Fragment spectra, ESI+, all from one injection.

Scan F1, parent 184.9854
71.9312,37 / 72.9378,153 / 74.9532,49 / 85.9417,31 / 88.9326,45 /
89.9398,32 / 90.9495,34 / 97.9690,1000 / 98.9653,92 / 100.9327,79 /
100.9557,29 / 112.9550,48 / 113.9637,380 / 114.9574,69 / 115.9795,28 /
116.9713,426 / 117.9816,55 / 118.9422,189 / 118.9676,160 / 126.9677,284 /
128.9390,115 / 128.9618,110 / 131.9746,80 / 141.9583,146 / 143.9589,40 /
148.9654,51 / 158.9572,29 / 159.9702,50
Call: Reads as inorganic or metal-containing ion. Estimated probability 0.80. Elutes at 12.3 min.

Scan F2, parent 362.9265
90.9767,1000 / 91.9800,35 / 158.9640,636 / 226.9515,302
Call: Reads as inorganic or metal-containing ion. Estimated probability 0.80. Elutes at 12.2 min.

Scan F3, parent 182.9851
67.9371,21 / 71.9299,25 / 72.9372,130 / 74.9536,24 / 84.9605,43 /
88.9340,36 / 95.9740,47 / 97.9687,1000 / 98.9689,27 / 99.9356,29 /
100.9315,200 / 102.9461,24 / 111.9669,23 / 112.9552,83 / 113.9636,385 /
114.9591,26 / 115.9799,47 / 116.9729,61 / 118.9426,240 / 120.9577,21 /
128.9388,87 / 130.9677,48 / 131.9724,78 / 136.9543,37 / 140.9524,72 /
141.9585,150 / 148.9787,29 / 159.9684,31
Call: Reads as inorganic or metal-containing ion. Estimated probability 0.80. Elutes at 12.4 min.

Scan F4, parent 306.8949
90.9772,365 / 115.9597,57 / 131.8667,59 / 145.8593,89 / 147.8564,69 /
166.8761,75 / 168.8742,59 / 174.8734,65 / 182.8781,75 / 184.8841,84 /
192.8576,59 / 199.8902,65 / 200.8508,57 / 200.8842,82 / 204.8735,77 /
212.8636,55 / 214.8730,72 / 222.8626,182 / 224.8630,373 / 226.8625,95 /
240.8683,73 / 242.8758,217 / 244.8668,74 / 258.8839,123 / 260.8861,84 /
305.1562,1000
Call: Reads as inorganic or metal-containing ion. Estimated probability 0.80. Elutes at 12.3 min.

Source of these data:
Source given for the study: Marine Sediment
Instrument: impact
Run details: method: C18 RP-UHPLC, positive mode, Bruker maXis Impact; extract: 50% methanol; material: marine reef sediment
Study: SEED Sediment Samples Dec 2018
Accession: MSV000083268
